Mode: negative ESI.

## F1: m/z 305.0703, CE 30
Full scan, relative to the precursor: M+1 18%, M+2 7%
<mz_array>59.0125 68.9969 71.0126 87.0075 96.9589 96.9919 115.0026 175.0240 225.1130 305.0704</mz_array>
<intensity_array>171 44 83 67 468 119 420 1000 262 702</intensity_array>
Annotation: Formula candidates: C12H17O7S- (score 0.72, explains 84%). If right, neutral C12H18O7S, [M-H]-. Assuming C12H17O7S-: fragment formulas: 175.0240 C6H7O6-, 115.0026 C4H3O4-, 96.9919 C4HO3-, 96.9589 HO4S-, 87.0075 C3H3O3-, 71.0126 C3H3O2-, 68.9969 C3HO2-, 59.0125 C2H3O2-. tR 3.6 min.

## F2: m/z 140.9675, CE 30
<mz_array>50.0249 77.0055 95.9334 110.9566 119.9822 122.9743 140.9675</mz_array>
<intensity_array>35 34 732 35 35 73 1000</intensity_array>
<annotation>"" "C2H5OS- (loss of O2S)" "" "CH3O2S2- (loss of CH2O)" "" "" "C2H5O3S2- precursor"</annotation>
Annotation: Ion C2H5O3S2-, likely [M-H]- of C2H6O3S2; structure open. Estimated probability 0.81. tR 3.6 min.

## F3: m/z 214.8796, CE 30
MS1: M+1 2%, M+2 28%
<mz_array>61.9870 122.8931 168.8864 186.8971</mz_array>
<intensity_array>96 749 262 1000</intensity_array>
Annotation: Likely inorganic or metal-containing ion. Estimated probability 0.80. tR 3.6 min.

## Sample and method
Source: Arabidopsis thaliana
MS platform: Thermo Q Exactive HF hybrid Orbitrap
Material: plant tissue
Method: HILIC amide, negative mode
Dataset: Arabidopsis Nit1 knockout metabolomics
Repository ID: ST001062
